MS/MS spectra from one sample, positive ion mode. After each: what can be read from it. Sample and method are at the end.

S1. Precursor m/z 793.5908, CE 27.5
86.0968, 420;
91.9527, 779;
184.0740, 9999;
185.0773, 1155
Tentatively the lipid PC O-38:6 (C46H82NO7P, [M+H]+). The selected precursor is its M+1 isotope peak. Retention time: 528 s.

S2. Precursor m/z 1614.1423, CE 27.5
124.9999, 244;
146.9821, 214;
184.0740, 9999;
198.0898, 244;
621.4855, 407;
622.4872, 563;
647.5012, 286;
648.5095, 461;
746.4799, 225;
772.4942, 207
Ion formula probably C90H164N2NaO16P2+. Retention time: 534 s.

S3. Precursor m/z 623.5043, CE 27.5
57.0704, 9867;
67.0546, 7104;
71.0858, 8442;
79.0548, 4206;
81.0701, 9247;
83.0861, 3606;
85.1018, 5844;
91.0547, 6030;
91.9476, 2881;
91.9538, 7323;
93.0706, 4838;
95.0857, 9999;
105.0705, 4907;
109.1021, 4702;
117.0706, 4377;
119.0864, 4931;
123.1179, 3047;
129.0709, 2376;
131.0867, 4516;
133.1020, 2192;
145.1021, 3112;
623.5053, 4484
Ion formula probably C41H67O4+. Retention time: 535 s.
Peak formulas, by exact mass: m/z 623.5053 precursor | m/z 145.1021 C11H13+ | m/z 133.1020 C10H13+ | m/z 131.0867 C10H11+ | m/z 129.0709 C10H9+ | m/z 123.1179 C9H15+ | m/z 119.0864 C9H11+ | m/z 117.0706 C9H9+ | m/z 109.1021 C8H13+ | m/z 105.0705 C8H9+ | m/z 95.0857 C7H11+ | m/z 93.0706 C7H9+ | m/z 91.0547 C7H7+ | m/z 85.1018 C6H13+ | m/z 83.0861 C6H11+ | m/z 81.0701 C6H9+ | m/z 79.0548 C6H7+ | m/z 71.0858 C5H11+ | m/z 67.0546 C5H7+ | m/z 57.0704 C4H9+

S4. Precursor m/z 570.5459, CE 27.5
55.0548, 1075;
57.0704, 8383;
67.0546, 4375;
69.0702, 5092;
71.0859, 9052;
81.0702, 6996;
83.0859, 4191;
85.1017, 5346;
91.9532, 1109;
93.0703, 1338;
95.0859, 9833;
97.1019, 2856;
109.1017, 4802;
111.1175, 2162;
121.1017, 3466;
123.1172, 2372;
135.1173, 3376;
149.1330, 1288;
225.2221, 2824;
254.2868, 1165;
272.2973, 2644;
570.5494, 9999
Ranked ion formulas (unconfirmed): C35H72NO4+, score 0.84. Assuming C35H72NO4+: assigned ions: 272.2973 C17H38NO+, 254.2868 C17H36N+, 225.2221 C15H29O+, 149.1330 C11H17+, 135.1173 C10H15+, 123.1172 C9H15+, 121.1017 C9H13+, 111.1175 C8H15+, 109.1017 C8H13+, 97.1019 C7H13+, 95.0859 C7H11+, 93.0703 C7H9+, 85.1017 C6H13+, 83.0859 C6H11+, 81.0702 C6H9+, 71.0859 C5H11+, 69.0702 C5H9+, 67.0546 C5H7+, 57.0704 C4H9+, 55.0548 C4H7+. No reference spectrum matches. Retention time: 537 s.

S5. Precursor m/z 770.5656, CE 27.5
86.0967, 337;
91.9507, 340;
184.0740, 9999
Composition C43H81NO8P+; not identified further. Class: Glycerophospholipids. A better scan would help confirm this. Retention time: 541 s.
Peak formulas, by exact mass: m/z 184.0740 C5H15NO4P+

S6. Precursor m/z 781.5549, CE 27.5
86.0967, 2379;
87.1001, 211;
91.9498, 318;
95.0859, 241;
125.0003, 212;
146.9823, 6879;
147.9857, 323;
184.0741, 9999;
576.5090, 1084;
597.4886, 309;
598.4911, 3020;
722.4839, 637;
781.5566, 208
Ion formula probably C43H78N2O8P+. Another ion of the same compound would help confirm this. Retention time: 542 s.
Peak formulas, by exact mass: m/z 781.5566 precursor | m/z 722.4839 C40H69NO8P+ (C3H9N lost) | m/z 184.0741 C5H15NO4P+ | m/z 86.0967 C5H12N+

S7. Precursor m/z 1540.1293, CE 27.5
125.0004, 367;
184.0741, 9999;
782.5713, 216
Ion formula probably C86H161N2O16P2+. Retention time: 545 s.
Peak formulas, by exact mass: m/z 184.0741 C5H15NO4P+

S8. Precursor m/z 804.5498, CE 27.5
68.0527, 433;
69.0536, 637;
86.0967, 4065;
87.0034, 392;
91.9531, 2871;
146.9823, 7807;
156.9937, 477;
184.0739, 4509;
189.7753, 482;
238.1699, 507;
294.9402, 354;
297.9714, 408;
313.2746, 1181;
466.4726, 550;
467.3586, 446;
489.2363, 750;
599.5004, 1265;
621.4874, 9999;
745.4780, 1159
Ion formula probably C44H80NNaO8P+. Class: Glycerophospholipids. Retention time: 545 s.
Peak formulas, by exact mass: m/z 745.4780 C41H71NaO8P+ (C3H9N lost) | m/z 489.2363 C25H39NaO6P+ | m/z 313.2746 C19H37O3+ | m/z 297.9714 C8H6NNaO8P+ | m/z 146.9823 C2H5NaO4P+ | m/z 86.0967 C5H12N+

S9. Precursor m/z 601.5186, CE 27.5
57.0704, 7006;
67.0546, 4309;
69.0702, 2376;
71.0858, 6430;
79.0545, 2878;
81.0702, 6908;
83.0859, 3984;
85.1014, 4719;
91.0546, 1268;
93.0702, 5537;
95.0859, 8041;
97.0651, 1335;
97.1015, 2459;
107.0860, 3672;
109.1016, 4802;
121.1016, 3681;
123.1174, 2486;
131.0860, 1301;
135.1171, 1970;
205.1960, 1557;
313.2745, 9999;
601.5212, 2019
Ion C39H69O4+, likely [M+H-H2O]+ of C39H70O5; structure open. Class: Glycerolipids. Retention time: 545 s.
Peak formulas, by exact mass: m/z 601.5212 precursor | m/z 313.2745 C19H37O3+ | m/z 205.1960 C15H25+ | m/z 135.1171 C10H15+ | m/z 131.0860 C10H11+ | m/z 123.1174 C9H15+ | m/z 121.1016 C9H13+ | m/z 109.1016 C8H13+ | m/z 107.0860 C8H11+ | m/z 97.1015 C7H13+ | m/z 97.0651 C6H9O+ | m/z 95.0859 C7H11+ | m/z 93.0702 C7H9+ | m/z 91.0546 C7H7+ | m/z 85.1014 C6H13+ | m/z 83.0859 C6H11+ | m/z 81.0702 C6H9+ | m/z 79.0545 C6H7+ | m/z 71.0858 C5H11+ | m/z 69.0702 C5H9+ | m/z 67.0546 C5H7+ | m/z 57.0704 C4H9+

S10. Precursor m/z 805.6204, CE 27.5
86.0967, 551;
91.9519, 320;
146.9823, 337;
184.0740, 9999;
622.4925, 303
Ion formula probably C45H87N2NaO6P+. The call may need more than this one scan. Retention time: 545 s.
Peak formulas, by exact mass: m/z 86.0967 C5H12N+

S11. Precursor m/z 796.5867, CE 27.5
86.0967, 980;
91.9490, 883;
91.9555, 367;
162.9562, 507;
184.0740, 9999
Ion formula probably C45H83NO8P+. Class: Glycerophospholipids. Retention time: 545 s.
Peak formulas, by exact mass: m/z 184.0740 C5H15NO4P+ | m/z 86.0967 C5H12N+

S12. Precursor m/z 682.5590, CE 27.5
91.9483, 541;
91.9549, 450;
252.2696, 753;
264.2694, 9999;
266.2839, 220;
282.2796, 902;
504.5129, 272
Likely the lipid HexCer 34:1;O2 (C40H77NO8, [M+H-H2O]+). Retention time: 546 s.
Peak formulas, by exact mass: m/z 282.2796 C18H36NO+ | m/z 264.2694 C18H34N+ | m/z 252.2696 C17H34N+

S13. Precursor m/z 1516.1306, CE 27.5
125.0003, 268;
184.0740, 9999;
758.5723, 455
[2M+H]+ of PC 34:2, C42H80NO8P. Another ion of the same compound would help confirm this. Retention time: 548 s.
Peak formulas, by exact mass: m/z 184.0740 C5H15NO4P+

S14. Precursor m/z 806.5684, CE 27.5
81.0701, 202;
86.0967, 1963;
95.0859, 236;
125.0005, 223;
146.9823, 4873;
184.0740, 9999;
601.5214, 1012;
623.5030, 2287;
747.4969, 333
Ion formula probably C44H82NNaO8P+. Class: Glycerophospholipids. Retention time: 552 s.
Peak formulas, by exact mass: m/z 146.9823 C2H5NaO4P+ | m/z 86.0967 C5H12N+

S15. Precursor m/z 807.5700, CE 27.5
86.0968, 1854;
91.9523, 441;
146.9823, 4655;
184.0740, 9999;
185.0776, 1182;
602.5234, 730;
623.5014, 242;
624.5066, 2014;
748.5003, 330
Likely the lipid PC 38:6 (C46H80NO8P, [M+H]+). The selected precursor is its M+1 isotope peak. Retention time: 552 s.

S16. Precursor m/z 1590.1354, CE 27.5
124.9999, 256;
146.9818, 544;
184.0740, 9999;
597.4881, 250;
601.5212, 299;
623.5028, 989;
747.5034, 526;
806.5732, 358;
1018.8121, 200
Likely the lipid PC 36:3 (C44H82NO8P, [2M+Na]+). Another ion of the same compound would help confirm this. Retention time: 552 s.

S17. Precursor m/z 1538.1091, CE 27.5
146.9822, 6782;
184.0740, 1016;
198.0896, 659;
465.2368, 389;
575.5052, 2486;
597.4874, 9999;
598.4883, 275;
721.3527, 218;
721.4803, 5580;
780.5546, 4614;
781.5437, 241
Composition C84H160N2NaO16P2+; not identified further. Another ion of the same compound would help confirm this. Some main peaks are unassigned, so the spectrum may be mixed. Retention time: 556 s.

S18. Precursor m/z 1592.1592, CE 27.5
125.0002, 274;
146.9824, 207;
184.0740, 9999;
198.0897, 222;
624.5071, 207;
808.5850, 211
Ion formula probably C90H165N2O16P2+. Retention time: 556 s.
Peak formulas, by exact mass: m/z 184.0740 C5H15NO4P+

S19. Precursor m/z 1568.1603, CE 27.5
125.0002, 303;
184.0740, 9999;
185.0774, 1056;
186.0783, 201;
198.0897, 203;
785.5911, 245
[2M+H]+ of PC 36:3, C44H82NO8P. Another ion of the same compound would help confirm this. Retention time: 559 s.
Peak formulas, by exact mass: m/z 184.0740 C5H15NO4P+

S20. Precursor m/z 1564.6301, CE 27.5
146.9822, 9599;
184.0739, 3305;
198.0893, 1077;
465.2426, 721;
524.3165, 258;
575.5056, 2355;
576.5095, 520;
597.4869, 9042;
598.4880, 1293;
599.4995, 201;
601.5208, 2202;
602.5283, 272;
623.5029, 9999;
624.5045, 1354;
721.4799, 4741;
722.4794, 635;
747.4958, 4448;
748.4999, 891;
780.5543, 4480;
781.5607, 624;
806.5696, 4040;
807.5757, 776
Reads as multiply charged ion. Another ion of the same compound would help confirm this. Retention time: 560 s.

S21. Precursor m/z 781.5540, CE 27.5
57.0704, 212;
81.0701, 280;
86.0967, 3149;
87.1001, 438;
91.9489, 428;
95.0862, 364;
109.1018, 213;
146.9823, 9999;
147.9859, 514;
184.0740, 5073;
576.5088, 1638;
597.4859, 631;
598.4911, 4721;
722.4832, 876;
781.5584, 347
Ion formula probably C43H78N2O8P+. Another ion of the same compound would help confirm this. Retention time: 566 s.
Peak formulas, by exact mass: m/z 781.5584 precursor | m/z 722.4832 C40H69NO8P+ (C3H9N lost) | m/z 184.0740 C5H15NO4P+ | m/z 86.0967 C5H12N+

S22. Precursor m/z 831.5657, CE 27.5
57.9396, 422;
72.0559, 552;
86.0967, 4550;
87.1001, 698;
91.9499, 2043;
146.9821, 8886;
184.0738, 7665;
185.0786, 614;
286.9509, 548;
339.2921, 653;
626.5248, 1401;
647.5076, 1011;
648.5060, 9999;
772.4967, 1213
Tentatively the lipid PC 38:5 (C46H82NO8P, [M+Na]+). The selected precursor is its M+1 isotope peak. Retention time: 567 s.

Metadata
Sample origin: Mus musculus
Acquired on: Thermo Q Exactive Orbitrap
Medium: linoleic acid-enriched diet
Treatment: vehicle
Material: blood plasma
Sample: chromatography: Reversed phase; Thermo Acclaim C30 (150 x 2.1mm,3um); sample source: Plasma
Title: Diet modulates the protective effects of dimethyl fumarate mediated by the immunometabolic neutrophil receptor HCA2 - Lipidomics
